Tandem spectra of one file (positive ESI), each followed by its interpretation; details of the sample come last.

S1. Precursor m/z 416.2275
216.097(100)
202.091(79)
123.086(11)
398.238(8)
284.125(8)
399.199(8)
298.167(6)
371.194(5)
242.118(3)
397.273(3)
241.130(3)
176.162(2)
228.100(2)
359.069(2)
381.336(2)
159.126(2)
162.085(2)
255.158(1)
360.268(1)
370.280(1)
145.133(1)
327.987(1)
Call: Composition C20H34NO8+; not identified further. This scan alone may not settle the call. Elutes at 2.8 min.

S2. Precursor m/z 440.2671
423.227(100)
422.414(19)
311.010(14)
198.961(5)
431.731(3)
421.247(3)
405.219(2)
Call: Composition C20H42NO7S+; not identified further. This scan alone may not settle the call. Elutes at 2.8 min.

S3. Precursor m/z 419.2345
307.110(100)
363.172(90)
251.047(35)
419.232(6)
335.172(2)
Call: [M+H]+ of C24H35O4P; a weak lead is CC(C)(C)c1ccc(OP(=O)(O)Oc2ccccc2C(C)(C)C)c(C(C)(C)C)c1 or something close to it. Likely class: Organic phosphoric acids and derivatives. (p = 0.50). Elutes at 2.8 min.
Structure candidates for C24H35O4P [M+H]+, most likely first: CC(C)(C)c1ccc(OP(=O)(O)Oc2ccccc2C(C)(C)C)c(C(C)(C)C)c1: 20%; CC(C)(C)c1ccc(OP(=O)(O)Oc2ccc(C(C)(C)C)cc2C(C)(C)C)cc1 (in silico): 5%; none of these: 75%
Peak formulas, by exact mass: 419.232 C24H36O4P+ precursor; 363.172 C20H28O4P+; 307.110 C16H20O4P+; 251.047 C12H12O4P+

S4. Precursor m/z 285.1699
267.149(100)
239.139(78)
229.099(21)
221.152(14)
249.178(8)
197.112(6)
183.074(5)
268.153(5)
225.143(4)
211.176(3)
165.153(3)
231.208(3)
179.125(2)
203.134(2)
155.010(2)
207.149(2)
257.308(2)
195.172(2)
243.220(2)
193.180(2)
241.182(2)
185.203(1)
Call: Composition C15H25O5+; not identified further. This scan alone may not settle the call. Much of the strong signal is not assigned to this ion. Elutes at 2.9 min.

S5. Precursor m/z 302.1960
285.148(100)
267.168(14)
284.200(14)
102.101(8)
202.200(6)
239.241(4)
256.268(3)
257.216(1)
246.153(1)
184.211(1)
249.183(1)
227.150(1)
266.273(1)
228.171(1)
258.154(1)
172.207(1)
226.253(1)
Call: Composition C15H28NO5+; not identified further. This scan alone may not settle the call. Much of the strong signal is not assigned to this ion. Elutes at 2.9 min.

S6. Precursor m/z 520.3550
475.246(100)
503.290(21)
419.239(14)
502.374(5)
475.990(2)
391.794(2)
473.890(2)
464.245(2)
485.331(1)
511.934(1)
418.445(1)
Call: Tentative composition C30H51NO4P+. This scan alone may not settle the call. Much of the strong signal is not assigned to this ion. Elutes at 2.9 min.

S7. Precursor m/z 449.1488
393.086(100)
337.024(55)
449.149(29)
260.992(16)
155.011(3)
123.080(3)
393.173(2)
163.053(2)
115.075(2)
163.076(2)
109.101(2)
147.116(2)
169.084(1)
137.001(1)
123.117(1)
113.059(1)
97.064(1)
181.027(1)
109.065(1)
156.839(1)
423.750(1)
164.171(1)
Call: Tentative composition C19H31O8P2+. This scan alone may not settle the call. (p = 0.71). Elutes at 2.9 min.
Structure candidates for C19H30O8P2 [M+H]+, most likely first: CC(C)(C)c1ccc(OP2(=O)OCC3(COP(=O)(O)OC3)CO2)c(C(C)(C)C)c1: 32%; none of these: 68%
Peak formulas, by exact mass: 449.149 C19H31O8P2+ precursor; 393.086 C15H23O8P2+; 337.024 C11H15O8P2+; 260.992 C5H11O8P2+

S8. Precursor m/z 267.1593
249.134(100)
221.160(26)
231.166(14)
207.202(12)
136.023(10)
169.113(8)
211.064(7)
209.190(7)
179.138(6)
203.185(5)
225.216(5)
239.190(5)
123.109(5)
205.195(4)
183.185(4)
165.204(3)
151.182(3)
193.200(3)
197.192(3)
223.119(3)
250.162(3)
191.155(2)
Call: Composition C15H23O4+; not identified further. This scan alone may not settle the call. Much of the strong signal is not assigned to this ion. Elutes at 3.0 min.

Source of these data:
Source: Homo sapiens
Mass spectrometer: LTQ Orbitrap Velos
Preparation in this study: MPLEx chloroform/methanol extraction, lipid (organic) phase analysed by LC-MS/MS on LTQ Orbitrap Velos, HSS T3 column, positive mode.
Extract: MPLEx chloroform phase (lipids)
Method: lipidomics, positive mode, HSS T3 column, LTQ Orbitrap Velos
Time: 36 h
Material: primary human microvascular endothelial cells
Treatment: icMERS-CoV infection
Project: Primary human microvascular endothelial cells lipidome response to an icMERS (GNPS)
